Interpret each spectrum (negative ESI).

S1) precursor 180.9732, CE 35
67.9014=4
79.8700=4
79.9172=4
92.9197=7
92.9935=47
93.0344=6
112.9853=100 "C2F3O2- (CHNaO2 lost)"
136.9833=49 "C2HF3NaO2- (CO2 lost)"
138.9048=5
180.9732=6 "C3HF3NaO4- precursor"
Assignment: Tentatively Trifluoroacetic acid, O=C(O)C(F)(F)F (C2HF3O2, [M-H+HCOONa]-). Another ion of the same compound would help confirm this. The spectrum may be mixed. tR 449 s.

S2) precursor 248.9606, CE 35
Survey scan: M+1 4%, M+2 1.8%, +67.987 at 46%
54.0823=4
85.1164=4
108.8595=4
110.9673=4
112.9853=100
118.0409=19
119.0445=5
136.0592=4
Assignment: Likely inorganic or metal-containing ion. A better scan would help confirm this. tR 450 s.

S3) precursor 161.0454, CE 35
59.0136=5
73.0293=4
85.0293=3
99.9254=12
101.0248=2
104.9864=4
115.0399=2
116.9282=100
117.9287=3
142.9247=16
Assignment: Likely inorganic or metal-containing ion. The spectrum may be mixed. tR 450 s.

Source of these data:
Species: Homo sapiens
MS platform: Thermo Fusion Tribrid Orbitrap
Study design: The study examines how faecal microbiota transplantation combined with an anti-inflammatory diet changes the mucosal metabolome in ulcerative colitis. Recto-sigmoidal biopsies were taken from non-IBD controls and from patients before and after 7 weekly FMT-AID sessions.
Sample metadata: clinical group: ulcerative colitis; material: colon biopsy; treatment: before FMT-AID; factor: Pre-FMT; sample source: Biopsy
Title: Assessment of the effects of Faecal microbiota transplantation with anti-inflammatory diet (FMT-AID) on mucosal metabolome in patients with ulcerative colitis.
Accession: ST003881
